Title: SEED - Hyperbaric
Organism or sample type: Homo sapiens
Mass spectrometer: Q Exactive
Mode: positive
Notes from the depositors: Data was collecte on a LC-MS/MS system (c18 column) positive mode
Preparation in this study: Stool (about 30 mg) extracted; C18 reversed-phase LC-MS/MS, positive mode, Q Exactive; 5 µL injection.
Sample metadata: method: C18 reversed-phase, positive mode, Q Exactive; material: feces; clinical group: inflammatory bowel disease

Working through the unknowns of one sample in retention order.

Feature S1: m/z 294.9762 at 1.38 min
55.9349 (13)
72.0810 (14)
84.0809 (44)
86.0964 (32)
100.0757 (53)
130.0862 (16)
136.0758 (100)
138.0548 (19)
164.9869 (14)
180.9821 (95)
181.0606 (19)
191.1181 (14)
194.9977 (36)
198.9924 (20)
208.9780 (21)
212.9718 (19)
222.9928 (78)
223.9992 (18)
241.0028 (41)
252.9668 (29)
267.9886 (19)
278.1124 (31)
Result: Likely iron adduct ion: FeC10H9NO6+.

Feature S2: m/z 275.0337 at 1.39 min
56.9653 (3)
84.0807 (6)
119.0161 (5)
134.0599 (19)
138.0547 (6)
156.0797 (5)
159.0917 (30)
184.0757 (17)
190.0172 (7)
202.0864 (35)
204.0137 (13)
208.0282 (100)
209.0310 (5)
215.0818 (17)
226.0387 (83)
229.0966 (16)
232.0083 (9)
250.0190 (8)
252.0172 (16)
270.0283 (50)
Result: Low-mass fragments fit 84.0807 C5H10N+. No formula scored well. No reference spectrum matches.

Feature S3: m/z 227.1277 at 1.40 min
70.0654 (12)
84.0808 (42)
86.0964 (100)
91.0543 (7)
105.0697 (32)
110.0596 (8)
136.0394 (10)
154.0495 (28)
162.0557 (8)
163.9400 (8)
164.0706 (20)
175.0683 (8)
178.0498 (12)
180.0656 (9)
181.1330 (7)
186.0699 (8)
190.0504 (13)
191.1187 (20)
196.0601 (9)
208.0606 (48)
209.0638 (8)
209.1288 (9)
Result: Low-mass fragments fit 105.0697 C8H9+, 91.0543 C7H7+, 86.0964 C5H12N+, 84.0808 C5H10N+, 70.0654 C4H8N+. Often a marker: 86.0964 (leucine or isoleucine immonium), 84.0808 (lysine or pipecolate immonium); isomers are possible. No formula scored well. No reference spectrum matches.

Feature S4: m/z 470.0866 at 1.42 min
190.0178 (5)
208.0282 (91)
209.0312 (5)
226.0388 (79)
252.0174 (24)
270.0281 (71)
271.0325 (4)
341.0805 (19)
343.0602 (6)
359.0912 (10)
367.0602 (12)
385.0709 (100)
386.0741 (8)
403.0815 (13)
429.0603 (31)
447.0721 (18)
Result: Tentative formulas, best first: C18H20N3O10S+ 0.08. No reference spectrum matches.

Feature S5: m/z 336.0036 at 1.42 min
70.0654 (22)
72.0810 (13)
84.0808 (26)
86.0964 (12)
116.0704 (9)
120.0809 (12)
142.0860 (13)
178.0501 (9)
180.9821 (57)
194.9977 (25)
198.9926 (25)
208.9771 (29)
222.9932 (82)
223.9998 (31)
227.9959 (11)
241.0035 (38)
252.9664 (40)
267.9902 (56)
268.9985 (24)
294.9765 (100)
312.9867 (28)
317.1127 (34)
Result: Likely iron adduct ion: FeC12H12N2O6+.

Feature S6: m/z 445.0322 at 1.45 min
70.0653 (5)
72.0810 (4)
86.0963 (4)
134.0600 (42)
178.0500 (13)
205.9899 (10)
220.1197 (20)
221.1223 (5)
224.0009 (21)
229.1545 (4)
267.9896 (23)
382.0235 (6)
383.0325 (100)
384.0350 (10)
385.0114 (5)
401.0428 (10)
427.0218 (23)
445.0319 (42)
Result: Losses from the precursor: H2O to 427.0218, CO2 to 401.0428. Low-mass fragments fit 70.0653 C4H8N+. No formula scored well. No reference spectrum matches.

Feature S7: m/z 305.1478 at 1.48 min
70.0654 (3)
84.0809 (7) "C5H10N+"
86.0963 (5) "C5H12N+"
134.0600 (15) "C8H8NO+"
136.0750 (3)
152.0706 (82) "C8H10NO2+"
153.0738 (5)
196.0964 (5) "C10H14NO3+"
213.1020 (6) "C13H13N2O+ loss of C3H8O3"
227.1177 (5) "C14H15N2O+ loss of C2H6O3"
246.0768 (8) "C13H12NO4+ loss of C3H9N"
255.1113 (5)
264.0356 (12)
273.1232 (48) "C15H17N2O3+ loss of CH4O"
274.1294 (13)
282.0466 (8)
287.1014 (10)
305.1489 (100) "C16H21N2O4+ precursor"
Result: Ion C16H21N2O4+, likely [M+H]+ of C16H20N2O4; structure open.

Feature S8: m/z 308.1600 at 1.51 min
84.0809 (43) "C5H10N+"
86.0963 (49) "C5H12N+"
113.1070 (30) "C6H13N2+"
114.0915 (23) "C6H12NO+"
120.0810 (23) "C8H10N+"
128.1071 (25) "C7H14NO+"
129.1017 (13) "C6H13N2O+"
130.0864 (21) "C6H12NO2+"
194.9980 (26)
204.1026 (23) "C12H14NO2+"
205.9906 (16)
222.9932 (24)
224.0018 (31)
231.1126 (19) "C13H15N2O2+ loss of C2H7NO2"
249.1227 (26) "C13H17N2O3+ loss of C2H5NO"
250.1074 (34) "C13H16NO4+ loss of C2H6N2"
263.2121 (15)
264.0195 (16)
267.9897 (60)
284.0349 (20)
291.0070 (10)
308.1594 (100) "C15H22N3O4+ precursor"
Result: Ion C15H22N3O4+, likely [M+H]+ of C15H21N3O4; structure open. This scan alone may not settle the call.
